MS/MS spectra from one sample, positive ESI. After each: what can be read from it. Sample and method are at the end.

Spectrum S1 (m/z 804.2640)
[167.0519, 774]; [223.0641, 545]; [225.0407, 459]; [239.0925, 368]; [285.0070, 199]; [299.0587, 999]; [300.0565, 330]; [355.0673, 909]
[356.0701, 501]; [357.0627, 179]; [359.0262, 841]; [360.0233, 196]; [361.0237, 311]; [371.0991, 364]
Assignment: Likely siloxane background ion. Retention 9.1 min.

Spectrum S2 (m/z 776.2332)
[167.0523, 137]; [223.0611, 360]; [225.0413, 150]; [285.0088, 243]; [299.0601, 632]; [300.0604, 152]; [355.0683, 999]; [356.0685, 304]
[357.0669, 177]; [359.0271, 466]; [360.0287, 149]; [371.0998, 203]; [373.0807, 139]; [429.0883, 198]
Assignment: Likely siloxane background ion. Retention 9.1 min.

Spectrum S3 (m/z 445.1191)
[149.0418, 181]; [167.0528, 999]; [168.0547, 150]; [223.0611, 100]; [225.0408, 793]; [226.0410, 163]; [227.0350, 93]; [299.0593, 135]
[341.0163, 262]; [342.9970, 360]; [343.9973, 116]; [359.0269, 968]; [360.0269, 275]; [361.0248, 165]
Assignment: Likely siloxane background ion. Retention 9.1 min.

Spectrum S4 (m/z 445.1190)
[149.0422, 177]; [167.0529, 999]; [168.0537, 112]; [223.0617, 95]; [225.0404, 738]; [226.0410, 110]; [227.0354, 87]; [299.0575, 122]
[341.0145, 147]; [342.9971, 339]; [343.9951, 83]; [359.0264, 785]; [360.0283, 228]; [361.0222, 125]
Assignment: Likely siloxane background ion. Retention 9.1 min.

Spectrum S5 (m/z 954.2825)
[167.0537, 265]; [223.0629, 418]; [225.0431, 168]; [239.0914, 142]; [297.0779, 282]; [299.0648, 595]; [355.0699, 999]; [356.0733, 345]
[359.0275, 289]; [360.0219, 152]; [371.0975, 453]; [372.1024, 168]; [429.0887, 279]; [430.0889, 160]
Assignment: Likely siloxane background ion. Retention 9.1 min.

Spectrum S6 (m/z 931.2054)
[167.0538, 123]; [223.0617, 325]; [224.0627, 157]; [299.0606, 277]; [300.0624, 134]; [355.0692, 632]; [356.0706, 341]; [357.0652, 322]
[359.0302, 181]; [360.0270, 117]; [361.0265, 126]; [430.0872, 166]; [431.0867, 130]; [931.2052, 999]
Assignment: Likely siloxane background ion. Retention 9.1 min.

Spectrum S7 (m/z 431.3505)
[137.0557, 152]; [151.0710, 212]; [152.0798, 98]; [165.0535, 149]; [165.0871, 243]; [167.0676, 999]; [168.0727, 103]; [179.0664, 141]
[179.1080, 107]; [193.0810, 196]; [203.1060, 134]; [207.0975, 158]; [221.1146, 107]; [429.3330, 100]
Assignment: Ion formula probably C28H47O3+. This scan alone may not settle the call. Some main peaks are unassigned, so the spectrum may be mixed. Retention 9.2 min.

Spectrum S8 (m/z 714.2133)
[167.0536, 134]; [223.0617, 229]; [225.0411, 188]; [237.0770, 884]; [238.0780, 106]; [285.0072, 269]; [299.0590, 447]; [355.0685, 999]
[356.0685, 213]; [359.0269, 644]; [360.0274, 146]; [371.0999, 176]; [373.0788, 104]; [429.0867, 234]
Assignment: Likely siloxane background ion. Retention 9.3 min.

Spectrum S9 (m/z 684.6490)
[223.0606, 100]; [237.0773, 98]; [252.2650, 116]; [264.2664, 487]; [265.2520, 191] = C18H33O+; [282.2774, 999] = C18H36NO+; [283.2796, 187]; [299.0602, 138]
[300.2863, 497]; [355.0680, 88]; [648.6272, 134] = C42H82NO3+ (loss of 2 H2O); [649.6265, 82]; [666.6400, 401] = C42H84NO4+ (loss of H2O); [667.6406, 185]
Assignment: Likely formula C42H85NO5 ([M+H]+, ion C42H86NO5+). This scan alone may not settle the call. Retention 9.3 min.

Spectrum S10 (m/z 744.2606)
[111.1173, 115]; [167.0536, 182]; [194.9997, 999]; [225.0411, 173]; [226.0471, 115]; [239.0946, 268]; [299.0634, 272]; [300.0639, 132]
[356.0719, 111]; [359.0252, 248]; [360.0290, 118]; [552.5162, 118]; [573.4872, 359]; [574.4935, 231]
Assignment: Likely siloxane background ion. This scan alone may not settle the call. Retention 9.3 min.

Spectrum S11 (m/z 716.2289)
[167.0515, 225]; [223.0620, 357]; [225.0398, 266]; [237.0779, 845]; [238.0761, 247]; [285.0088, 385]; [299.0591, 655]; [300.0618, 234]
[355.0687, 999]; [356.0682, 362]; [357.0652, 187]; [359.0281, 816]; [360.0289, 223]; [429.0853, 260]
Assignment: Likely siloxane background ion. Retention 9.3 min.

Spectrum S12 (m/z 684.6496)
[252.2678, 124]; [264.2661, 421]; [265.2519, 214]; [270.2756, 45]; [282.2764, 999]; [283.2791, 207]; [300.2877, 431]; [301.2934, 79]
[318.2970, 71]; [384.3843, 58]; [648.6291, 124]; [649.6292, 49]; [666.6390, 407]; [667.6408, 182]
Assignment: Ion formula C42H86NO5+; adduct and structure open. This scan alone may not settle the call. Retention 9.3 min.

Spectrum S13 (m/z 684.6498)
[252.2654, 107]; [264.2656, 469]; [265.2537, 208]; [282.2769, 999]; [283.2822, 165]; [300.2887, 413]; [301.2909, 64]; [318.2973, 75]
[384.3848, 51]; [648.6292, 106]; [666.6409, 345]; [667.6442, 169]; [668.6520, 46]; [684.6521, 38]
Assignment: Ion formula C42H86NO5+; adduct and structure open. Retention 9.4 min.

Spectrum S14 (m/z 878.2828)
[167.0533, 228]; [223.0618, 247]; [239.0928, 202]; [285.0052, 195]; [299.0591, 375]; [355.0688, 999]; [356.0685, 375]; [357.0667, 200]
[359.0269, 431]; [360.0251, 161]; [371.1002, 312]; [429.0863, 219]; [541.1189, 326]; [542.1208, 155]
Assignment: Likely siloxane background ion. Retention 9.4 min.

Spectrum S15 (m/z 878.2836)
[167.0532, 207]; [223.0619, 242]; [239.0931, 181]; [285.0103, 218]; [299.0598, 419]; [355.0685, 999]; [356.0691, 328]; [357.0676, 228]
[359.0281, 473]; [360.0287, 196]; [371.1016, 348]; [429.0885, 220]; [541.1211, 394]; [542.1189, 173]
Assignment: Likely siloxane background ion. Retention 9.5 min.

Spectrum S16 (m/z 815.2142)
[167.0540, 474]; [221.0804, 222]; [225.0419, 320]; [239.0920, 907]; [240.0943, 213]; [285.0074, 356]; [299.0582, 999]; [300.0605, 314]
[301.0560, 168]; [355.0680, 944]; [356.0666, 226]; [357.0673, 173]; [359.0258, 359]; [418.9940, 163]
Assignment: Likely siloxane background ion. Retention 9.5 min.

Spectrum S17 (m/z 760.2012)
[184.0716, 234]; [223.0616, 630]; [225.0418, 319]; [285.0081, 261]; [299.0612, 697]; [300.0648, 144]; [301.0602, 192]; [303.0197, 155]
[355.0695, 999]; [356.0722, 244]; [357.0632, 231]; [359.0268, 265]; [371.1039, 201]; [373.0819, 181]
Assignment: Likely siloxane background ion. Retention 9.7 min.

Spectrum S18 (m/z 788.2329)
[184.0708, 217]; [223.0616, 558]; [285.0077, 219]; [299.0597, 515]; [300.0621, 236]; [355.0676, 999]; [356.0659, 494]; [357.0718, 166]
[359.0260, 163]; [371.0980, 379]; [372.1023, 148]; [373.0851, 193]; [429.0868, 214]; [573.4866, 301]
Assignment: Likely siloxane background ion. Retention 9.7 min.

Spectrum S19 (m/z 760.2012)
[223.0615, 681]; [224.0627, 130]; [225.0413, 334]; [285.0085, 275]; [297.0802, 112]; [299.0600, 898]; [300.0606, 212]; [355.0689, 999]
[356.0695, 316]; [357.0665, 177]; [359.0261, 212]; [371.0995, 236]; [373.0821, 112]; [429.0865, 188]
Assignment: Likely siloxane background ion. Retention 9.8 min.

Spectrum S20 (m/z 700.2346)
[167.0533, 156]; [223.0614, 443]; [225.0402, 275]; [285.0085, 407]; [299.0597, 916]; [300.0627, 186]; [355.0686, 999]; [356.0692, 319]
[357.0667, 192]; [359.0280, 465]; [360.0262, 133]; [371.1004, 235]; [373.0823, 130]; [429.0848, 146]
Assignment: Likely siloxane background ion. Retention 9.8 min.

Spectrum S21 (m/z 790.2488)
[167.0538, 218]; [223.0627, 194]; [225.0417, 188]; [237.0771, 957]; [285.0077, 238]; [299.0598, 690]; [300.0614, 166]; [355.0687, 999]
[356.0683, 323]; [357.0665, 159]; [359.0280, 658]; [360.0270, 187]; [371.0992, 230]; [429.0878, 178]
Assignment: Likely siloxane background ion. Retention 9.8 min.

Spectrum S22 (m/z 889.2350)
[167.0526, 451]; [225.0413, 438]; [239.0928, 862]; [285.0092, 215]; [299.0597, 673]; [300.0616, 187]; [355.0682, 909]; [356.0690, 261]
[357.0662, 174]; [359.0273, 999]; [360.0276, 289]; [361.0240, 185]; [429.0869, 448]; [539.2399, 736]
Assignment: Likely siloxane background ion. Retention 9.9 min.

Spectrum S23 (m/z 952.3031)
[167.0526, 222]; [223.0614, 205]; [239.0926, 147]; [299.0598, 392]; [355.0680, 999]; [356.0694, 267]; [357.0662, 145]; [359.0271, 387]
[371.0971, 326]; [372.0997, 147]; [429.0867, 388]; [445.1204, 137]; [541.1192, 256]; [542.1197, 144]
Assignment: Likely siloxane background ion. This scan alone may not settle the call. Retention 9.9 min.

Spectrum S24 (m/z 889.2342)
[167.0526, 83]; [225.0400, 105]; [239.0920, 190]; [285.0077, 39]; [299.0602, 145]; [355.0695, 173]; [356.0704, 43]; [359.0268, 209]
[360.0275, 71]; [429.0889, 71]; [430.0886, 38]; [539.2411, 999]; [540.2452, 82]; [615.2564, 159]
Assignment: Likely siloxane background ion. This scan alone may not settle the call. Retention 9.9 min.

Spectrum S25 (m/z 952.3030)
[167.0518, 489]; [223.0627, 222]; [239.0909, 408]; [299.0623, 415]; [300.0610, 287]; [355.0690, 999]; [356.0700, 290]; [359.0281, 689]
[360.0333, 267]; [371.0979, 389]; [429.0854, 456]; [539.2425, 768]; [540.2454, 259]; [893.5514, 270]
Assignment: Likely siloxane background ion. This scan alone may not settle the call. Retention 9.9 min.

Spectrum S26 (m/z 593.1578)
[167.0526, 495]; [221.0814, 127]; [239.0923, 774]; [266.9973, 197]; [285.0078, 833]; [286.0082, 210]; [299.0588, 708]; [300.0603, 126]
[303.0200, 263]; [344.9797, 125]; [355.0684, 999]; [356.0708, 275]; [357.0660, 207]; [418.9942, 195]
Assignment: Likely siloxane background ion. Retention 10.1 min.

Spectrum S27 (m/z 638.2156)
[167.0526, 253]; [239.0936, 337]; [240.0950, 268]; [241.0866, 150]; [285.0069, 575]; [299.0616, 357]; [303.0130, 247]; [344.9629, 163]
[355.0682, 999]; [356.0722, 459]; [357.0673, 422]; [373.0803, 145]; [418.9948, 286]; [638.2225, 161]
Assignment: Likely siloxane background ion. This scan alone may not settle the call. Retention 10.1 min.

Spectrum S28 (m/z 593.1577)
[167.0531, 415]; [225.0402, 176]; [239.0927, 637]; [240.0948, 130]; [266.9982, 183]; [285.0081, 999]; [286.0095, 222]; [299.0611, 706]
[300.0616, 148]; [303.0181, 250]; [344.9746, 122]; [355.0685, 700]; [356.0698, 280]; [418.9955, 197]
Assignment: Likely siloxane background ion. Retention 10.1 min.

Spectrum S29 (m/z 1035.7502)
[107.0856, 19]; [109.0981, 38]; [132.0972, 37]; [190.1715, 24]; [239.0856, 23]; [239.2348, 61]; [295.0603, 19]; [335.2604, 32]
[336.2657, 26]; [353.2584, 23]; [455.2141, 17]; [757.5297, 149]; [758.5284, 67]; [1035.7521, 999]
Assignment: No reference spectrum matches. No confident formula. By mass alone: 107.0856 C8H11+. Retention 10.2 min.

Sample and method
Acquired on: maXis
Sample: method: C18 reversed phase LC, maXis Q-TOF, ESI positive; run type: blank
Study: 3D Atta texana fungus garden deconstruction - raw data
Keywords: Atta texana, Fungus-growing Atta texana
